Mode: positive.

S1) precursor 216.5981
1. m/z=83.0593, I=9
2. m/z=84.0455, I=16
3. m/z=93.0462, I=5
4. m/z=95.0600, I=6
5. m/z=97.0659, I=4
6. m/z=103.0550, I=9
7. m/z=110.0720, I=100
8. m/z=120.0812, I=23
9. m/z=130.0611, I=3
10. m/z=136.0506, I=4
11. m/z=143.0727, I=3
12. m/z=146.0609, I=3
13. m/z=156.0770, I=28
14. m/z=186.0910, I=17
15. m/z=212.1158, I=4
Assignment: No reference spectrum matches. Formula: undetermined. Elutes at 0.6 min.

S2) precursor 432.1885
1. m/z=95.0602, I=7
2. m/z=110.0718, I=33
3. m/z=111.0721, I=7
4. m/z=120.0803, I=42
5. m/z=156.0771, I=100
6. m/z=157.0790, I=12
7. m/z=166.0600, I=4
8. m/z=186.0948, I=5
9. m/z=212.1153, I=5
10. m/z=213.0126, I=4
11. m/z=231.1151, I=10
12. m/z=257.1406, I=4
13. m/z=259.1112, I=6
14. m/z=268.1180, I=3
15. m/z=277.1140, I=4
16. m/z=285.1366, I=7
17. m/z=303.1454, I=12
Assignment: Tentatively NC(CCC(=O)O)C(=O)NC(Cc1ccccc1)C(=O)NC(Cc1cnc[nH]1)C(=O)O or a related isomer (C20H25N5O6, [M+H]+). (p = 0.64). Elutes at 0.6 min.
Peak formulas, by exact mass: 95.0602 = C5H7N2+; 110.0718 = C5H8N3+; 120.0803 = C8H10N+; 156.0771 = C6H10N3O2+; 231.1151 = C13H15N2O2+; 277.1140 = C9H17N4O6+ (loss of C11H9N); 303.1454 = C15H19N4O3+ (loss of C5H7NO3)
Ranked candidates for C20H25N5O6 [M+H]+: NC(CCC(=O)O)C(=O)NC(Cc1ccccc1)C(=O)NC(Cc1cnc[nH]1)C(=O)O, p=64%; something else, p=36%

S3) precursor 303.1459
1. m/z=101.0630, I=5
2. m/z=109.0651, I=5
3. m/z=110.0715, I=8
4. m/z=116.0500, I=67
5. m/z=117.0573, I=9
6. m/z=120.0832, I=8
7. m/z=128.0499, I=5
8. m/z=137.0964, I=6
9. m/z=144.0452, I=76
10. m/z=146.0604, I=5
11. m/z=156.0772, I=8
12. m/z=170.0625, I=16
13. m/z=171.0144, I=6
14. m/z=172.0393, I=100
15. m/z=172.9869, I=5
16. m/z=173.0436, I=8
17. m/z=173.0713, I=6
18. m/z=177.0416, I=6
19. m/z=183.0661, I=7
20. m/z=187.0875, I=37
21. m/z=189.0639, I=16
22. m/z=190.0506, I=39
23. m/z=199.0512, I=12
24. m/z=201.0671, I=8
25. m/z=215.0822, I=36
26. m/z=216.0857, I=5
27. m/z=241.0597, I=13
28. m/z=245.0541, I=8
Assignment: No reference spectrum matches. Formula candidates: C15H19N4O3+, score 0.18. Small ions: 116.0500 C8H6N+. Elutes at 0.7 min.

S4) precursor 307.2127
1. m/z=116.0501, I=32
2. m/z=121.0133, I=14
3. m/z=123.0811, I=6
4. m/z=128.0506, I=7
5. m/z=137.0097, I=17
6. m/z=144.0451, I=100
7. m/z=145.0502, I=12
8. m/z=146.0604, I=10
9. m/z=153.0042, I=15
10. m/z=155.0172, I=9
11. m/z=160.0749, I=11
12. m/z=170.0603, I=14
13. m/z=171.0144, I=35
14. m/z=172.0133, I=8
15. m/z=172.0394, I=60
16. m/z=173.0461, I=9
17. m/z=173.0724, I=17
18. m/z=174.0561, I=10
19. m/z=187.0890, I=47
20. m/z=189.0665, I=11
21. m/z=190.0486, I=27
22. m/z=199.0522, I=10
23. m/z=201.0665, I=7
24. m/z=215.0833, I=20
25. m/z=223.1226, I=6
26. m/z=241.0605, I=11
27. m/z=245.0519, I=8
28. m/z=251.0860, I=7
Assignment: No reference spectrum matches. Formula: undetermined. Small ions: 116.0501 C8H6N+. Elutes at 1.7 min.

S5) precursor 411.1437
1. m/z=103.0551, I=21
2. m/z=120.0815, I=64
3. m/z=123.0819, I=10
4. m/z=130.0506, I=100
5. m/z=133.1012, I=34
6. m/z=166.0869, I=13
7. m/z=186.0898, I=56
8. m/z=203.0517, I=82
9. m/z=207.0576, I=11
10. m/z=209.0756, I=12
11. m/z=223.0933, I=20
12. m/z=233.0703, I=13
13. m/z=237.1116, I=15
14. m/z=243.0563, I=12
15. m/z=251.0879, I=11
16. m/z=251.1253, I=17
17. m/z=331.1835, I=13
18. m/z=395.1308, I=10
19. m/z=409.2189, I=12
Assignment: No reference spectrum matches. Formula candidates: C15H27N2O9S+, score 0.18. Small ions: 130.0506 C5H8NO3+, 120.0815 C8H10N+, 103.0551 C8H7+. Often a marker: 120.0815 (phenylalanine immonium); isomers are possible. Elutes at 3.2 min.

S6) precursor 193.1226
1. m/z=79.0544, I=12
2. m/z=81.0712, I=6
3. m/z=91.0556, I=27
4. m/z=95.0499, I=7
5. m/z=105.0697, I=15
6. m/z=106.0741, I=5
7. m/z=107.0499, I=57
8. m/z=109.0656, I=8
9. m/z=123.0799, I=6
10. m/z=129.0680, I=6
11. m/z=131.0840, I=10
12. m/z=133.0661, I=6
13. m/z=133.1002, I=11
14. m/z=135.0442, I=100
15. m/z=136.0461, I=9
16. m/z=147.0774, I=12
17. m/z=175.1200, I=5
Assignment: C12H17O2+; most likely C12H16O2 as [M+H]+. No structure assigned. (p = 0.75). Elutes at 3.4 min.
Peak formulas, by exact mass: 79.0544 = C6H7+ (loss of C6H10O2); 81.0712 = C6H9+ (loss of C6H8O2); 91.0556 = C7H7+ (loss of C5H10O2); 95.0499 = C6H7O+ (loss of C6H10O); 105.0697 = C8H9+ (loss of C4H8O2); 107.0499 = C7H7O+ (loss of C5H10O); 109.0656 = C7H9O+ (loss of C5H8O); 133.0661 = C9H9O+ (loss of C3H8O); 135.0442 = C8H7O2+ (loss of C4H10)
Ranked candidates for C12H16O2 [M+H]+: Benzyl isovalerate, CC(C)CC(=O)OCc1ccccc1, p=13%; something else, p=87%

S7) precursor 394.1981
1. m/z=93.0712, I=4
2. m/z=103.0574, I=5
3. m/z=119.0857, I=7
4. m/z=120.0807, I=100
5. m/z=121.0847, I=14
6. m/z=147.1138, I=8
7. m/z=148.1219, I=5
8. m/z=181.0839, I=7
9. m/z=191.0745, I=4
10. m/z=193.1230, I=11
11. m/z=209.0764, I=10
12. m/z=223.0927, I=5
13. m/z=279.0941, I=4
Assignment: C19H28N3O6+; most likely C19H27N3O6 as [M+H]+. No structure assigned. (p = 0.82). Elutes at 3.4 min.
Peak formulas, by exact mass: 93.0712 = C7H9+; 119.0857 = C9H11+; 120.0807 = C8H10N+; 147.1138 = C6H15N2O2+; 193.1230 = C12H17O2+

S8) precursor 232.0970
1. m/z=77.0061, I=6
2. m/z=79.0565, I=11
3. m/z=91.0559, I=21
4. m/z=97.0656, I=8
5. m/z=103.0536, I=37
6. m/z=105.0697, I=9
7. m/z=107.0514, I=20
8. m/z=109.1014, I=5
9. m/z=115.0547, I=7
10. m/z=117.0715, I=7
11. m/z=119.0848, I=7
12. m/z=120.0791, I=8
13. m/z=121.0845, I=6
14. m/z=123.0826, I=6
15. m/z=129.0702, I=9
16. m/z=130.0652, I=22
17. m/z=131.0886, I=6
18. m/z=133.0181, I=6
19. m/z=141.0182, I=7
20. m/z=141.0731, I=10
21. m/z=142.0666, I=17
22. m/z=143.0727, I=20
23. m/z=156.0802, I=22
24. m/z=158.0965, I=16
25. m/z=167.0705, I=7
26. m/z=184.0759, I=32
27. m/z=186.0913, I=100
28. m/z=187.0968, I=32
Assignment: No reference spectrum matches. Formula: undetermined. Losses from the precursor: CH2O2 to 186.0913, C2H2O3 to 158.0965, C5H7NO3 to 103.0536. Small ions: 142.0666 C10H8N+, 129.0702 C10H9+, 117.0715 C9H9+, 115.0547 C9H7+. Elutes at 3.6 min.

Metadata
Species: Vigna unguiculata
Mass spectrometer: maXis
Extract: methanol
Strain: ADUA
Method: 2-fold diluted
Project: legume consumption untargeted MS data
